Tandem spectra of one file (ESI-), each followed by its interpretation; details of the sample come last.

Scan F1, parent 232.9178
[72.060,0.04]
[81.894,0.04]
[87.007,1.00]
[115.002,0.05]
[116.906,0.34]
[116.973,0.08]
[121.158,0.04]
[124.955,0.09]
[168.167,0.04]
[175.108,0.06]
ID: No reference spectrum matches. Formula candidates: C4H4Cl2O5P- 0.32. Retention time: 6.7 min. Energy setting: 30.

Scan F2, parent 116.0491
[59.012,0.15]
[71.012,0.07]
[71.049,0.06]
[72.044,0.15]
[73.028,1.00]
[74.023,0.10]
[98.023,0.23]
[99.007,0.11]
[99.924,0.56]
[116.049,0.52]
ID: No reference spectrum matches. No formula scored well. The spectrum may be mixed. Retention time: 6.3 min. Energy setting: 30.

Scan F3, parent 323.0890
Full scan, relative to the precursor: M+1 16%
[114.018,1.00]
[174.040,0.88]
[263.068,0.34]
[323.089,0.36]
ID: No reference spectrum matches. Formula candidates: C14H15N2O7- 0.31. Losses from the precursor: C2H4O2 to 263.068. Small ions: 114.018 C4H4NO3-. Retention time: 6.3 min. Energy setting: 30.

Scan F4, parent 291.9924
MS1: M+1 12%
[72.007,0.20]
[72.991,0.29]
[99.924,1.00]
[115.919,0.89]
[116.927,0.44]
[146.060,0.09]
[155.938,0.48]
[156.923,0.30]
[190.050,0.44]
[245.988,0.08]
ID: Reads as inorganic or metal-containing ion. Retention time: 6.3 min. Energy setting: 30.

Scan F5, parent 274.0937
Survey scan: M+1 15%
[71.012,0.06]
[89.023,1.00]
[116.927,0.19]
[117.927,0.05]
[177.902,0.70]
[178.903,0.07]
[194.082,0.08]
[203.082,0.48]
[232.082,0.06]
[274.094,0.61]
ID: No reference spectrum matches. No formula scored well. Small ions: 89.023 C3H5O3-, 71.012 C3H3O2-. Commonly read as 89.023 (lactate), though other structures fit. Retention time: 6.3 min. Energy setting: 30.

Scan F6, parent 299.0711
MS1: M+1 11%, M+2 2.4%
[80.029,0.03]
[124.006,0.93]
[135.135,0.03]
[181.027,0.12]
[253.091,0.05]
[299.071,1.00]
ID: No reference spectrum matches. Formula candidates: C12H15N2O5S- 0.08. Retention time: 6.7 min. Energy setting: 30.

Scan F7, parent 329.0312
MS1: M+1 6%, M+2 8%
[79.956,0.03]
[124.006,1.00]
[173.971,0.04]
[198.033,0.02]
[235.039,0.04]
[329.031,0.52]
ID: C9H17N2O5S3-; most likely C9H18N2O5S3 as [M-H]-. No structure assigned. Likely class: Carboxylic acids and derivatives. Retention time: 6.4 min. Energy setting: 30.
Candidates for C9H18N2O5S3 [M-H]-, with the chance of each: CSCSCC(NC(C)=O)C(=O)NCCS(=O)(=O)O 0.48 | other 0.52

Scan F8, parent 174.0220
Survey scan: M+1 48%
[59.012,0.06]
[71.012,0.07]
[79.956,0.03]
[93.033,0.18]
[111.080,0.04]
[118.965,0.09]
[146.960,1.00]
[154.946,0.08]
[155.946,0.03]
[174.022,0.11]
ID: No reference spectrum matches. No formula scored well. Small ions: 71.012 C3H3O2-, 59.012 C2H3O2-. Retention time: 6.5 min. Energy setting: 30.

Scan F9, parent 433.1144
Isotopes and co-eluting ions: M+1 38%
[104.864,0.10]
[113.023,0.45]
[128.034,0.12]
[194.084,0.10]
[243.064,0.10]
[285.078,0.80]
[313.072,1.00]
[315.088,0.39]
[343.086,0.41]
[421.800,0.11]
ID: Assigned ions: 313.072 C17H13O6-, 113.023 C5H5O3-. C21H21O10-; most likely C21H22O10 as [M-H]-. No structure assigned. Retention time: 6.5 min. Energy setting: 30.

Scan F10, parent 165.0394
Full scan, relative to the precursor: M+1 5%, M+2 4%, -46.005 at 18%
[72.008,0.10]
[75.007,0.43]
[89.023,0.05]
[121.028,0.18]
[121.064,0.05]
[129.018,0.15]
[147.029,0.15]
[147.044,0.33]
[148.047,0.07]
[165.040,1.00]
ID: Fragments: 147.029 C5H7O5-, 129.018 C5H5O4-, 75.007 C2H3O3-. Ion formula C5H9O6-; adduct and structure open. Retention time: 6.4 min. Energy setting: 30.

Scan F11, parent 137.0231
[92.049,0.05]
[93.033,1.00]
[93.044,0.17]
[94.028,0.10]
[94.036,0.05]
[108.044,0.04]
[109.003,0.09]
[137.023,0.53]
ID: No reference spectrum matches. Formula candidates: C7H5O3- 0.76. The first would be C7H6O3 as [M-H]-. Losses from the precursor: CO2 to 93.033. The spectrum may be mixed. Retention time: 6.4 min. Energy setting: 30.

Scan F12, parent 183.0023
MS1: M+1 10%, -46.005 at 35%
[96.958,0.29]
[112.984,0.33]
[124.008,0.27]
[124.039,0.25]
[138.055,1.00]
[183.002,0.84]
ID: Tentative composition C9H6ClO2-. What was isolated is the M+2 isotope of that ion. Retention time: 6.5 min. Energy setting: 30.

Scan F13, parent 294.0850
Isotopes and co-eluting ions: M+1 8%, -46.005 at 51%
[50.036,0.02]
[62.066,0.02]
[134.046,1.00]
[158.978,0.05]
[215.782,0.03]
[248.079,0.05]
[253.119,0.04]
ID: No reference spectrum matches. Formula candidates: C7H22NO7P2- 0.22. Retention time: 6.5 min. Energy setting: 30.

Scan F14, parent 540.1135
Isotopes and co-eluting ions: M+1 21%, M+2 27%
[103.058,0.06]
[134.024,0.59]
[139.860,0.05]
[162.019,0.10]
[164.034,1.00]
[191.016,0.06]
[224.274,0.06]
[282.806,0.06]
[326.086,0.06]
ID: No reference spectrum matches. Formula candidates: C26H22NO12- 0.50. The first would be C26H23NO12 as [M-H]-. If C26H22NO12-: assigned ions: 164.034 C8H6NO3-, 134.024 C7H4NO2-. Retention time: 6.5 min. Energy setting: 30.

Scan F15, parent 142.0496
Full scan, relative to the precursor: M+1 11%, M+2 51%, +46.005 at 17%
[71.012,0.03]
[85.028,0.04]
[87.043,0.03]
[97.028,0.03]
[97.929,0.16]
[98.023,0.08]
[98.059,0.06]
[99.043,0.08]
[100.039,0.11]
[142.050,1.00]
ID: Assigned ions: 100.039 C4H6NO2-, 99.043 C5H7O2-, 98.059 C5H8NO-, 98.023 C4H4NO2-. C6H8NO3-; most likely C6H9NO3 as [M-H]-. No structure assigned. Retention time: 6.3 min. Energy setting: 30.

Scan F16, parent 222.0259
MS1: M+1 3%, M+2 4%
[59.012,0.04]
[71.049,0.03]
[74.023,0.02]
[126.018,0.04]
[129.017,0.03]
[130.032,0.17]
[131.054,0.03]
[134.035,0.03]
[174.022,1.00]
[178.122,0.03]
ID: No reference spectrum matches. Formula candidates: C7H12NO3S2- 0.56; C6H8NO8- 0.44. The first would be C7H13NO3S2 as [M-H]-. If C7H12NO3S2-: main product ions: 174.022 C6H8NO3S-, 130.032 C5H8NOS-, 126.018 C5H4NO3-. Losses from the precursor: CH4S to 174.022. Retention time: 6.5 min. Energy setting: 30.

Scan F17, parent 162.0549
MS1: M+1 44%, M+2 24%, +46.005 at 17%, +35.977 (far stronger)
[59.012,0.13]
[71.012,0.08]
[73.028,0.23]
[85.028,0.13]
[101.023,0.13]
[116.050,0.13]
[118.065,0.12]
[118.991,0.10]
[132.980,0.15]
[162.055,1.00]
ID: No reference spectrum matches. No formula scored well. Losses from the precursor: CO2 to 118.065, CH2O2 to 116.050. Retention time: 6.5 min. Energy setting: 30.

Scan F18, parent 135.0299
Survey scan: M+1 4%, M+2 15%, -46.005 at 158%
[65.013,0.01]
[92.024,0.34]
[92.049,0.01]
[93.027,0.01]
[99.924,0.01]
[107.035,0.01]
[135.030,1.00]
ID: Tentative composition C5H3N4O-. This scan alone may not settle the call. Retention time: 6.4 min. Energy setting: 30.

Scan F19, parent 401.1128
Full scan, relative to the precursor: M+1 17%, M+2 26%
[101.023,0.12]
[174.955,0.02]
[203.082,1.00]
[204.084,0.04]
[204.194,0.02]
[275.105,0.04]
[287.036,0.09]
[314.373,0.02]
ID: C17H22ClN2O7-; most likely C17H22N2O7 as [M+Cl]-. No structure assigned. Another ion of the same compound would help confirm this. Retention time: 6.3 min. Energy setting: 30.

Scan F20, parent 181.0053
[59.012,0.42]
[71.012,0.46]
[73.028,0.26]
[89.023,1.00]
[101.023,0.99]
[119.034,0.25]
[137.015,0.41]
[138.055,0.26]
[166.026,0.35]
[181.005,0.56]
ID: Fragments: 137.015 C8H6Cl-, 71.012 C3H3O2-, 59.012 C2H3O2-. Ion formula C9H6ClO2-; adduct and structure open. The spectrum may be mixed. Retention time: 6.4 min. Energy setting: 30.

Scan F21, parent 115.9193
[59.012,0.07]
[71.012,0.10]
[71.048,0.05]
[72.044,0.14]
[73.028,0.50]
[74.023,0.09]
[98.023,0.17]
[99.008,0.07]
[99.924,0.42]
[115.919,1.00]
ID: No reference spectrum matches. No formula scored well. The spectrum may be mixed. Retention time: 6.5 min. Energy setting: 30.

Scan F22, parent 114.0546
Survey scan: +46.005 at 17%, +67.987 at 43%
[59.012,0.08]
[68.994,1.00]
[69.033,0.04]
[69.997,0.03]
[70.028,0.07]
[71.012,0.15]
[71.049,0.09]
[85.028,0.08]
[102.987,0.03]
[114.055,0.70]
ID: Main product ions: 71.049 C4H7O-, 71.012 C3H3O2-, 59.012 C2H3O2-. C5H8NO2-; most likely C5H9NO2 as [M-H]-. No structure assigned. Some main peaks are unassigned, so the spectrum may be mixed. Retention time: 6.4 min. Energy setting: 30.

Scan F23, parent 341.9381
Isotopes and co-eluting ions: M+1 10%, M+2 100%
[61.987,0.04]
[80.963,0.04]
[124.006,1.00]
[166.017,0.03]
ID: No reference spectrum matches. Formula candidates: C7H9BrN3O6S- 0.08. Retention time: 6.3 min. Energy setting: 30.

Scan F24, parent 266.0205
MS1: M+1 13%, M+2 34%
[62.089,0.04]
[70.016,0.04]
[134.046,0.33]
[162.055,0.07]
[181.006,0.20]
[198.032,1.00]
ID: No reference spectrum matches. Formula candidates: C12H9ClNO4- 0.40; C10H8N3O4S- 0.20. Retention time: 6.5 min. Energy setting: 30.

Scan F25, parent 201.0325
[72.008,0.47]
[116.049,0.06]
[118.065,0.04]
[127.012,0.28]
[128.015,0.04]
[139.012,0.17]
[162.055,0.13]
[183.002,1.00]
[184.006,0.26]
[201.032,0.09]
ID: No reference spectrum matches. No formula scored well. Small ions: 139.012 C5H3N2O3-, 72.008 C2H2NO2-. Retention time: 6.4 min. Energy setting: 30.

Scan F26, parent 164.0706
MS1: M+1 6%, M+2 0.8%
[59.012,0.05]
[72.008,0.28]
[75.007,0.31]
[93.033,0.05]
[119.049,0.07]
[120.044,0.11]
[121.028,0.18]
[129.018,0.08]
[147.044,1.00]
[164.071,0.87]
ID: [M-H]- of C9H11NO2; probably Phenylalanine, NC(Cc1ccccc1)C(=O)O or a near isomer. Likely class: Carboxylic acids and derivatives. Retention time: 6.6 min. Energy setting: 30.
Candidates for C9H11NO2 [M-H]-, with the chance of each: Phenylalanine, NC(Cc1ccccc1)C(=O)O 0.48 | other 0.52

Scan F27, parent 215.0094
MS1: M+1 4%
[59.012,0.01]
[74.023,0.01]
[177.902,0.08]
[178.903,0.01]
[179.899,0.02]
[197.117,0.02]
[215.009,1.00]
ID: Reads as inorganic or metal-containing ion. Retention time: 6.3 min. Energy setting: 30.

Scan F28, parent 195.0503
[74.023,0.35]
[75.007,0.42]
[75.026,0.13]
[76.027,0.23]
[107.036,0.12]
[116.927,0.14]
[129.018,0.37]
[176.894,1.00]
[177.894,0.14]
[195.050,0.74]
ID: Ion formula C6H11O7-; adduct and structure open. The spectrum may be mixed. Retention time: 6.3 min. Energy setting: 30.

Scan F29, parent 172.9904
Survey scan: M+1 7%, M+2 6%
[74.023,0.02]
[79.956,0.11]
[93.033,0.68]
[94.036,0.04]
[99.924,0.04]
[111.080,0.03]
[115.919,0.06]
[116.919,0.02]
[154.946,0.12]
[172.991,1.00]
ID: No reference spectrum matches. Formula candidates: C6H5O4S- 0.87. The first would be C6H6O4S as [M-H]-. Losses from the precursor: SO3 to 93.033. Retention time: 6.5 min. Energy setting: 30.

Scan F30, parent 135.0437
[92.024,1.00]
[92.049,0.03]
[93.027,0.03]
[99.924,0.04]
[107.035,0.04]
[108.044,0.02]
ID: C8H7O2-; most likely C8H8O2 as [M-H]-. No structure assigned. The spectrum may be mixed. Retention time: 6.6 min. Energy setting: 30.

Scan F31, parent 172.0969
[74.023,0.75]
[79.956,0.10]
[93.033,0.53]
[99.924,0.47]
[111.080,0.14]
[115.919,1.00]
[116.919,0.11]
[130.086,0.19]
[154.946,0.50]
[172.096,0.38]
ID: Fragments: 93.033 C6H5O-, 74.023 C2H4NO2-. C8H14NO3-; most likely C8H15NO3 as [M-H]-. No structure assigned. The spectrum may be mixed. Retention time: 6.7 min. Energy setting: 30.

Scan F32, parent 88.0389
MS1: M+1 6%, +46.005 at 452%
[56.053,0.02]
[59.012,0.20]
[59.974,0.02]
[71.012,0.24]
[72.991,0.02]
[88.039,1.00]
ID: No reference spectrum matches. Formula candidates: C3H6NO2- 0.78. The first would be C3H7NO2 as [M-H]-. Losses from the precursor: NH3 to 71.012. Small ions: 71.012 C3H3O2-, 59.012 C2H3O2-. Retention time: 6.4 min. Energy setting: 30.

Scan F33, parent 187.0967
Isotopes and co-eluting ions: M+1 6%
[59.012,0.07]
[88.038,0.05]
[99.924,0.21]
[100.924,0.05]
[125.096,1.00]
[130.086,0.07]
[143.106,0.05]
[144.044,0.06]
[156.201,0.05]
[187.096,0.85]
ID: Assigned ions: 143.106 C8H15O2-, 125.096 C8H13O-, 59.012 C2H3O2-. Tentatively Azelaic acid, O=C(O)CCCCCCCC(=O)O (C9H16O4, [M-H]-). Likely class: Fatty Acyls. Retention time: 6.7 min. Energy setting: 30.
Candidates for C9H16O4 [M-H]-, with the chance of each: Azelaic acid, O=C(O)CCCCCCCC(=O)O 0.53 | 3-ethylheptanedioic acid, CCC(CCCC(=O)O)CC(=O)O 0.06 | 3,4-dimethylheptanedioic acid, CC(CCC(=O)O)C(C)CC(=O)O 0.05 | other 0.36

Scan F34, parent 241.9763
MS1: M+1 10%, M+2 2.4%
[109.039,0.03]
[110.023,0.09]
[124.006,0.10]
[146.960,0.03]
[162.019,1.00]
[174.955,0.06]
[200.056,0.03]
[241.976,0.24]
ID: Tentative composition C8H4NO6S-. Retention time: 6.6 min. Energy setting: 30.
Candidates for C8H5NO6S [M-H]-, with the chance of each: (2,3-dioxo-1H-indol-5-yl) hydrogen sulfate, O=C1Nc2ccc(OS(=O)(=O)O)cc2C1=O 0.19 | O=C1NC(=O)c2cc(OS(=O)(=O)O)ccc21 (in silico) 0.03 | other 0.78

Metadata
Sample origin: Mus musculus
Acquired on: Thermo Q Exactive Orbitrap
Preparation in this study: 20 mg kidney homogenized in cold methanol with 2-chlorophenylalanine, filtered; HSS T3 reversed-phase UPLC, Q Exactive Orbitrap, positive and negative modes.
Treatment: unilateral ischemia-reperfusion (UIR)
Strain: C57BL/6
Material: kidney
Method: negative mode
Time: day 21 after surgery
Project: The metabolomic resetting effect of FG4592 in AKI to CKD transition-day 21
